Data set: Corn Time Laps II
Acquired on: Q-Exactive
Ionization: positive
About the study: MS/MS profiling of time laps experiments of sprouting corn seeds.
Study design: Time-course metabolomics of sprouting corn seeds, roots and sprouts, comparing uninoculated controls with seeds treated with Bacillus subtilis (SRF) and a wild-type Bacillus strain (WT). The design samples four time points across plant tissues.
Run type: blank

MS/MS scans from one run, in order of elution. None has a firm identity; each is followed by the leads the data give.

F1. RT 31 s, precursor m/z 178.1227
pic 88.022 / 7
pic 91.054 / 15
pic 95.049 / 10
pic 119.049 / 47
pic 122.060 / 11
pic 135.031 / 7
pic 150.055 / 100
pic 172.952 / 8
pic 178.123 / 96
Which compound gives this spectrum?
Ion formula probably C11H16NO+.

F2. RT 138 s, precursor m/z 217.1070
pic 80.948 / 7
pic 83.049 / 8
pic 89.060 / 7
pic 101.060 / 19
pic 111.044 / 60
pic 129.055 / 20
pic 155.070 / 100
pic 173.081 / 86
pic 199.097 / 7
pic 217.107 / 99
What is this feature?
Tentatively Lactone G (AA-DEG), O=C1CCCCC(=O)OCCOCCO1 (C10H16O5, [M+H]+).
Possible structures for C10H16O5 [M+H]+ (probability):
Lactone G (AA-DEG), O=C1CCCCC(=O)OCCOCCO1 62%
not listed 38%
Peaks:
83.049 = C5H7O+
89.060 = C4H9O2+
101.060 = C5H9O2+
111.044 = C6H7O2+
129.055 = C6H9O3+
155.070 = C8H11O3+
173.081 = C8H13O4+
199.097 = C10H15O4+
217.107 = C10H17O5+ precursor

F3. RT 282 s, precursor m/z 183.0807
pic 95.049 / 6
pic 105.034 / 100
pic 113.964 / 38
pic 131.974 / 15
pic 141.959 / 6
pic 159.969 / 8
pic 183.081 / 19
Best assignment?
[M+H]+ of C13H10O, probably Benzophenone, O=C(c1ccccc1)c1ccccc1. Likely class: Benzene and substituted derivatives.
Possible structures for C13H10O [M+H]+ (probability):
Benzophenone, O=C(c1ccccc1)c1ccccc1 79%
not listed 21%
Peaks:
95.049 = C6H7O+
105.034 = C7H5O+ benzoyl
183.081 = C13H11O+ precursor

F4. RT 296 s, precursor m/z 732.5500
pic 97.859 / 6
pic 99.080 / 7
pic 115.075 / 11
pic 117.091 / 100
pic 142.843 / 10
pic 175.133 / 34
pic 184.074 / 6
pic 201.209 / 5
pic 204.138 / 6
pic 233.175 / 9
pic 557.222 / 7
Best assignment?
[M+NH4]+ of C36H74O13, probably PPG (12), CC(O)COC(C)COC(C)COC(C)COC(C)COC(C)COC(C)COC(C)COC(C)COC(C)COC(C)COC(C)CO. Likely class: Organooxygen compounds.
Possible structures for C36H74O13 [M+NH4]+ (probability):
PPG (12), CC(O)COC(C)COC(C)COC(C)COC(C)COC(C)COC(C)COC(C)COC(C)COC(C)COC(C)COC(C)CO 86%
not listed 14%
Peaks:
99.080 = C6H11O+
115.075 = C6H11O2+
117.091 = C6H13O2+
175.133 = C9H19O3+
204.138 = C13H18NO+
233.175 = C12H25O4+

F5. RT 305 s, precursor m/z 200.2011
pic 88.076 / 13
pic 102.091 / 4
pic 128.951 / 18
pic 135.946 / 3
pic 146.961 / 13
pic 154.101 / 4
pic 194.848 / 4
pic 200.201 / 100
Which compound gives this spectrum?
The ion is C12H26NO+.

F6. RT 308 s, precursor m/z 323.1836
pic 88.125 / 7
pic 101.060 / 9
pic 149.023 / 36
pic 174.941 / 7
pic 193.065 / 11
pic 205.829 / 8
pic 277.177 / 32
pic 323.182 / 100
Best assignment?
Ion formula probably C16H28NaO5+.

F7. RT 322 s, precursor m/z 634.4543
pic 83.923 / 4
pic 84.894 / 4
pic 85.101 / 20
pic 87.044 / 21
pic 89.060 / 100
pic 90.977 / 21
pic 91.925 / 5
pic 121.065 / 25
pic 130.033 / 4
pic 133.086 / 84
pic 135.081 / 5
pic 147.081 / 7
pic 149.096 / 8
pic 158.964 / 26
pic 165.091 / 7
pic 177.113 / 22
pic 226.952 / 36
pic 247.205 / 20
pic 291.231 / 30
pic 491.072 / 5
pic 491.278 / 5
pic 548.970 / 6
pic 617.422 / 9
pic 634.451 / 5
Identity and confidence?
Tentatively Nonoxynol-9, CCCCCCCCCc1ccc(OCCOCCOCCOCCOCCOCCOCCOCCOCCO)cc1 (C33H60O10, [M+NH4]+).
Possible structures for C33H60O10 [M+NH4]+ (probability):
Nonoxynol-9, CCCCCCCCCc1ccc(OCCOCCOCCOCCOCCOCCOCCOCCOCCO)cc1 51%
CCCCCCC(C)(C)c1ccc(OCCOCCOCCOCCOCCOCCOCCOCCOCCO)cc1 8%
CCC(C)CC(C)(CC)c1ccc(OCCOCCOCCOCCOCCOCCOCCOCCOCCO)cc1 6%
CCC(C)CCC(CC)c1ccc(OCCOCCOCCOCCOCCOCCOCCOCCOCCO)cc1 6%
not listed 29%
Peaks:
85.101 = C6H13+
87.044 = C4H7O2+
89.060 = C4H9O2+
121.065 = C8H9O+
133.086 = C6H13O3+
135.081 = C9H11O+
147.081 = C10H11O+
149.096 = C10H13O+
165.091 = C10H13O2+
177.113 = C8H17O4+
247.205 = C17H27O+
291.231 = C19H31O2+
634.451 = C33H64NO10+ precursor

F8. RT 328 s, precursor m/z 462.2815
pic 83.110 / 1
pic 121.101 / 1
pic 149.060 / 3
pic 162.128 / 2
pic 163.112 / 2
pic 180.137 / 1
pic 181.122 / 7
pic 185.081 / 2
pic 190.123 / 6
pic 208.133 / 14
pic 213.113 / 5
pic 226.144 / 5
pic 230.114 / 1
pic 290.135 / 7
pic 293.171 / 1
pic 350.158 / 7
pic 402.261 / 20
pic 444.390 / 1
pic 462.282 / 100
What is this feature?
Ion formula probably C24H41NNaO6+.
Peaks:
121.101 = C9H13+
149.060 = C9H9O2+
162.128 = C11H16N+
163.112 = C11H15O+
180.137 = C9H19NNaO+
181.122 = C11H17O2+
185.081 = C9H13O4+
190.123 = C12H16NO+
208.133 = C12H18NO2+
213.113 = C11H17O4+
226.144 = C12H20NO3+
230.114 = C12H17NNaO2+
290.135 = C14H21NNaO4+
350.158 = C16H25NNaO6+
402.261 = C22H37NNaO4+
462.282 = C24H41NNaO6+ precursor

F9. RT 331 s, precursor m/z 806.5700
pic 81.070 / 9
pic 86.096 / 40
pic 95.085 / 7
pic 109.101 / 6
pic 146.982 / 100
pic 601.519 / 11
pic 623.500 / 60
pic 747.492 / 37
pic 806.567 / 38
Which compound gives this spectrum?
Ion formula probably C44H82NNaO8P+. Likely class: Glycerophospholipids.
Peaks:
81.070 = C6H9+
86.096 = C5H12N+
95.085 = C7H11+
109.101 = C8H13+
146.982 = C2H5NaO4P+
747.492 = C41H73NaO8P+
806.567 = C44H82NNaO8P+ precursor

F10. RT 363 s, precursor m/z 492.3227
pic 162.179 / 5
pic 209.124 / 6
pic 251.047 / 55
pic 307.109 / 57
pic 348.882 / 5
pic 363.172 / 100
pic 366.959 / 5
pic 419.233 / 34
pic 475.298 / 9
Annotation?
Tentatively bis(2,4-ditert-butylphenyl) hydrogen phosphate, CC(C)(C)c1ccc(OP(=O)(O)Oc2ccc(C(C)(C)C)cc2C(C)(C)C)c(C(C)(C)C)c1 (C28H43O4P, [M+NH4]+). Likely class: Organic phosphoric acids and derivatives.
Possible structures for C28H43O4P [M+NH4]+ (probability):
bis(2,4-ditert-butylphenyl) hydrogen phosphate, CC(C)(C)c1ccc(OP(=O)(O)Oc2ccc(C(C)(C)C)cc2C(C)(C)C)c(C(C)(C)C)c1 63%
bis(2,6-ditert-butylphenyl) hydrogen phosphate, CC(C)(C)c1cccc(C(C)(C)C)c1OP(=O)(O)Oc1c(C(C)(C)C)cccc1C(C)(C)C 4%
bis(3,5-ditert-butylphenyl) hydrogen phosphate, CC(C)(C)c1cc(OP(=O)(O)Oc2cc(C(C)(C)C)cc(C(C)(C)C)c2)cc(C(C)(C)C)c1 3%
not listed 30%
Peaks:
251.047 = C12H12O4P+
307.109 = C16H20O4P+
363.172 = C20H28O4P+
419.233 = C24H36O4P+
475.298 = C28H44O4P+

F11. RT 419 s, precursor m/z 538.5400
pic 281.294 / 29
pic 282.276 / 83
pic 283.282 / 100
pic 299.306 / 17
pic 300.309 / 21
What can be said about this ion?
The ion is C34H69N2O2+. What was isolated is the M+1 isotope of that ion.

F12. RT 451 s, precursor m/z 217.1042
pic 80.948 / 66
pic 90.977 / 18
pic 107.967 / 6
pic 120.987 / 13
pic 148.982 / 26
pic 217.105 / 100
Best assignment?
Likely inorganic or metal-containing ion.

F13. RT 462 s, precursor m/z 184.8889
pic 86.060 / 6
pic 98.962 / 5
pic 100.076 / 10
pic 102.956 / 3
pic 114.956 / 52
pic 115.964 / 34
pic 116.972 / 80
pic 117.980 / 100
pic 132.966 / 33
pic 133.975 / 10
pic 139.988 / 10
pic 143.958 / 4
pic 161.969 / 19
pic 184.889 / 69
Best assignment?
Likely inorganic or metal-containing ion.

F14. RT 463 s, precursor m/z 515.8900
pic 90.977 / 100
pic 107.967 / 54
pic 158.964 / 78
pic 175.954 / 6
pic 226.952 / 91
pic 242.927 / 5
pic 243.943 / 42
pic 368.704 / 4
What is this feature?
Likely inorganic or metal-containing ion.

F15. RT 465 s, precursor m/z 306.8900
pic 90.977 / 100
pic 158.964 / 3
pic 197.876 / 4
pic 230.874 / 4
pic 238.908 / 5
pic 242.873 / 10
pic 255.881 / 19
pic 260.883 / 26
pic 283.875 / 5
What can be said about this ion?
Likely inorganic or metal-containing ion.

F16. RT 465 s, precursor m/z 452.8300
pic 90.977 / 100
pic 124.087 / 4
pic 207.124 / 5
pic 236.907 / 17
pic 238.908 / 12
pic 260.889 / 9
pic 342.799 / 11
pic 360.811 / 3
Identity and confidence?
Likely inorganic or metal-containing ion.

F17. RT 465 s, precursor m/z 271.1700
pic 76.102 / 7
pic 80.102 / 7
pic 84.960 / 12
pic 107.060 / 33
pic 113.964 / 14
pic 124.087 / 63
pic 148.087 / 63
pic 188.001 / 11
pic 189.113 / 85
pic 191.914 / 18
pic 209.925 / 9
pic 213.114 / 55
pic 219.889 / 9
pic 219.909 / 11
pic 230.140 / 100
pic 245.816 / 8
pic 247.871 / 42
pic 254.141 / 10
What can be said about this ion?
Fragments with one fitting formula: 124.087 C6H10N3+, 107.060 C6H7N2+. No formula scored well. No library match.

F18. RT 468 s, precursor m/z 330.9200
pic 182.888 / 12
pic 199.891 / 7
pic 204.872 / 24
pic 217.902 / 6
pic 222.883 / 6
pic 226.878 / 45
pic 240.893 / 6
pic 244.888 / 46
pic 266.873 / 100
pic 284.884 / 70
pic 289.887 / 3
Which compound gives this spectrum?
Likely inorganic or metal-containing ion.
